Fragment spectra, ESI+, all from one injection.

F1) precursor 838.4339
strong (>30%): 120.0807 [C8H10N+] 86.0966 [C5H12N+] 72.0811 [C4H10N+] 70.0655 [C4H8N+]
medium (5-30%): 169.1340 [C9H17N2O+] 155.0816 [C7H11N2O2+] 147.1135 [C6H15N2O2+] 136.0759 [C8H10NO+] 129.1023 110.0713 [C5H8N3+] 101.0713 [C4H9N2O+] 87.0997 84.0809 [C5H10N+] 84.0445 [C4H6NO+]
Best ion formula, uncertain: C40H61N7NaO11+. This ion alone may not settle the call. (p = 0.53). RT 3.5 min.

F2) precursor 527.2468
strong (>30%): 527.2481 [C25H36N4NaO7+ precursor] 120.0811 [C8H10N+] 86.0966 [C5H12N+] 72.0811 [C4H10N+] 70.0655 [C4H8N+]
medium (5-30%): 482.2459 430.1951 [C20H29N3NaO6+] 283.1269 [C11H20N2NaO5+] 136.0759 [C8H10NO+] 129.1026 116.0710 [C5H10NO2+] 110.0714 [C5H8N3+] 84.0811 [C5H10N+] 84.0446 [C4H6NO+]
C25H36N4NaO7+; most likely C25H36N4O7 as [M+Na]+. No structure assigned. This ion alone may not settle the call. (p = 0.77). RT 3.6 min.

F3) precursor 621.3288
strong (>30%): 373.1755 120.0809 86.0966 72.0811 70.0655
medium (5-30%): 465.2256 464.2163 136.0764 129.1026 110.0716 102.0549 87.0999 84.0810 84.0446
By mass alone: 136.0764 C8H10NO+, 120.0809 C8H10N+, 102.0549 C4H8NO2+, 86.0966 C5H12N+, 84.0810 C5H10N+, 84.0446 C4H6NO+, 72.0811 C4H10N+, 70.0655 C4H8N+. Often a marker: 120.0809 (phenylalanine immonium), 86.0966 (leucine or isoleucine immonium), 70.0655 (proline immonium); isomers are possible. No confident formula. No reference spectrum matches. RT 3.8 min.

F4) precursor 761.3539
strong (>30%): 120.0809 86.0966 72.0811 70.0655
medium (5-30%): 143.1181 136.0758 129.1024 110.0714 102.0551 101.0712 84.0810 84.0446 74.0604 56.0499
By mass alone: 143.1181 C7H15N2O+, 120.0809 C8H10N+, 110.0714 C5H8N3+, 102.0551 C4H8NO2+, 101.0712 C4H9N2O+, 86.0966 C5H12N+, 84.0810 C5H10N+, 84.0446 C4H6NO+, 74.0604 C3H8NO+, 72.0811 C4H10N+, 70.0655 C4H8N+, 56.0499 C3H6N+. Often a marker: 120.0809 (phenylalanine immonium), 86.0966 (leucine or isoleucine immonium), 84.0810 (lysine or pipecolate immonium); isomers are possible. No confident formula. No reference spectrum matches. RT 3.8 min.

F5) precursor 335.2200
strong (>30%): 111.0442 [C6H7O2+] 101.0599 [C5H9O2+] 85.0287 [C4H5O2+]
medium (5-30%): 317.2123 [C20H29O3+] 277.1444 [C16H21O4+] 147.1170 [C11H15+] 147.0806 [C10H11O+] 129.0548 [C6H9O3+] 119.0857 [C9H11+] 105.0701 [C8H9+] 93.0700 [C7H9+] 86.0965 83.0493 [C5H7O+] 81.0703 [C6H9+]
Best ion formula, uncertain: C20H31O4+. This scan alone may not settle the call. (p = 0.76). RT 3.9 min.
Ranked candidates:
PGI2, CCCCCC(O)C=CC1C(O)CC2OC(=CCCCC(=O)O)CC21 as [M+H-H2O]+ (0.18)
6-keto-PGF1a, CCCCCC(O)C=CC1C(O)CC(O)C1CC(=O)CCCCC(=O)O as [M+H-2H2O]+ (0.05)
other (0.77)

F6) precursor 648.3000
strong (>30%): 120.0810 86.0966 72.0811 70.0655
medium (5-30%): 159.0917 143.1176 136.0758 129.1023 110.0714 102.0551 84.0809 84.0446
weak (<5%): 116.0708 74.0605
By mass alone: 159.0917 C10H11N2+, 136.0758 C8H10NO+, 120.0810 C8H10N+, 110.0714 C5H8N3+, 102.0551 C4H8NO2+, 86.0966 C5H12N+, 84.0809 C5H10N+, 84.0446 C4H6NO+, 72.0811 C4H10N+, 70.0655 C4H8N+. Often a marker: 120.0810 (phenylalanine immonium), 110.0714 (histidine immonium), 86.0966 (leucine or isoleucine immonium); isomers are possible. No confident formula. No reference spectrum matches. RT 3.9 min.

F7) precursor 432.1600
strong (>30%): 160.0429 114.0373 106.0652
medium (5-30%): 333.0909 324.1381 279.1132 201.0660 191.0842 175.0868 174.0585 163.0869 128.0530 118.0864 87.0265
By mass alone: 118.0864 C5H12NO2+, 106.0652 C7H8N+. Formula candidates: C21H26N3O5S+ (score 0.13, explains 92%). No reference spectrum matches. RT 3.9 min.

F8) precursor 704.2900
strong (>30%): 106.0652 [C7H8N+] 86.0966 [C5H12N+] 70.0655 [C4H8N+]
medium (5-30%): 381.1580 324.1373 191.0843 [C7H15N2O2S+] 174.0586 [C7H12NO2S+] 136.0758 [C8H10NO+] 129.1023 120.0810 [C8H10N+] 102.0551 [C4H8NO2+] 84.0810 [C5H10N+] 84.0446 [C4H6NO+] 72.0812 [C4H10N+]
Best ion formula, uncertain: C35H42N7O7S+. This scan alone may not settle the call. (p = 0.71). RT 4.0 min.

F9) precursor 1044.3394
strong (>30%): 136.0759 [C8H10NO+] 129.1025 120.0810 [C8H10N+] 110.0714 [C5H8N3+] 86.0966 [C5H12N+] 72.0811 [C4H10N+] 70.0656 [C4H8N+]
medium (5-30%): 268.1422 [C14H19N3NaO+] 159.0928 [C10H11N2+] 104.0534 [C4H10NS+] 102.0552 [C4H8NO2+] 84.0809 [C5H10N+] 84.0448 [C4H6NO+] 74.0603 [C3H8NO+]
Best ion formula, uncertain: C47H59N9NaO11S3+. This ion alone may not settle the call. (p = 0.74). RT 4.0 min.

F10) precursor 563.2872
strong (>30%): 263.1396 [C14H19N2O3+] 253.1549 [C13H21N2O3+] 225.1600 [C12H21N2O2+] 181.1335 [C10H17N2O+] 120.0810 [C8H10N+] 116.0708 [C5H10NO2+] 86.0966 [C5H12N+]
medium (5-30%): 400.2257 273.1639 209.1287 [C11H17N2O2+] 169.1337 [C9H17N2O+] 112.0757 [C6H10NO+] 72.0811 [C4H10N+] 70.0656 [C4H8N+]
C28H43N4O6S+; most likely C28H42N4O6S as [M+H]+. No structure assigned. (p = 0.86). RT 4.5 min.

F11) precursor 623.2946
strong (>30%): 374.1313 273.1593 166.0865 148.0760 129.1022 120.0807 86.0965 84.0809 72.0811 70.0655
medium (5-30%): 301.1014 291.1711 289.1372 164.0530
By mass alone: 120.0807 C8H10N+, 86.0965 C5H12N+, 84.0809 C5H10N+, 72.0811 C4H10N+, 70.0655 C4H8N+. Often a marker: 120.0807 (phenylalanine immonium), 86.0965 (leucine or isoleucine immonium), 84.0809 (lysine or pipecolate immonium); isomers are possible. No confident formula. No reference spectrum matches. RT 4.6 min.

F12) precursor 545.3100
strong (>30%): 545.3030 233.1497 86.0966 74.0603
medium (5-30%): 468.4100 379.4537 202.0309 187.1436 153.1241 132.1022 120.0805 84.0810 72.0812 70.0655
By mass alone: 132.1022 C6H14NO2+, 120.0805 C8H10N+, 86.0966 C5H12N+, 84.0810 C5H10N+, 74.0603 C3H8NO+, 72.0812 C4H10N+, 70.0655 C4H8N+. Often a marker: 120.0805 (phenylalanine immonium), 86.0966 (leucine or isoleucine immonium), 84.0810 (lysine or pipecolate immonium); isomers are possible. No confident formula. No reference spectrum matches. RT 4.6 min.

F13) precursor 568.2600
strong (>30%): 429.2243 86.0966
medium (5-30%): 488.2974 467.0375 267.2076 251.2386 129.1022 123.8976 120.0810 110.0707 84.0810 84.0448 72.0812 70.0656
By mass alone: 120.0810 C8H10N+, 110.0707 C5H8N3+, 86.0966 C5H12N+, 84.0810 C5H10N+, 84.0448 C4H6NO+, 72.0812 C4H10N+, 70.0656 C4H8N+. Often a marker: 120.0810 (phenylalanine immonium), 86.0966 (leucine or isoleucine immonium), 84.0810 (lysine or pipecolate immonium); isomers are possible. No confident formula. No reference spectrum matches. RT 4.7 min.

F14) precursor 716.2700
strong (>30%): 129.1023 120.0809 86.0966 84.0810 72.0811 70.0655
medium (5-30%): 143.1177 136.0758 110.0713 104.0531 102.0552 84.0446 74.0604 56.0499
By mass alone: 136.0758 C8H10NO+, 120.0809 C8H10N+, 110.0713 C5H8N3+, 102.0552 C4H8NO2+, 86.0966 C5H12N+, 84.0810 C5H10N+, 84.0446 C4H6NO+, 74.0604 C3H8NO+, 72.0811 C4H10N+, 70.0655 C4H8N+, 56.0499 C3H6N+. Often a marker: 136.0758 (tyrosine immonium), 120.0809 (phenylalanine immonium), 110.0713 (histidine immonium); isomers are possible. Formula candidates: C27H46N3O19+ (score 0.23, explains 94%). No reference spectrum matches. RT 4.8 min.

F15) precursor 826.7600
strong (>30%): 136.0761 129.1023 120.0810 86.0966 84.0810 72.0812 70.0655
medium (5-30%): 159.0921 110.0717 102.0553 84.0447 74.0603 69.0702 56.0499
By mass alone: 159.0921 C10H11N2+, 136.0761 C8H10NO+, 120.0810 C8H10N+, 102.0553 C4H8NO2+, 86.0966 C5H12N+, 84.0810 C5H10N+, 84.0447 C4H6NO+, 74.0603 C3H8NO+, 72.0812 C4H10N+, 70.0655 C4H8N+, 69.0702 C5H9+, 56.0499 C3H6N+. Often a marker: 136.0761 (tyrosine immonium), 120.0810 (phenylalanine immonium), 86.0966 (leucine or isoleucine immonium); isomers are possible. No confident formula. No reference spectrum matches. RT 4.8 min.

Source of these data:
Source: Mus musculus
Acquired on: Q Exactive
Material: caecum
Extract: methanol-water (1:1)
Method: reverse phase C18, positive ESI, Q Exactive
Study: ABX 3D Mouse Plates 1-16
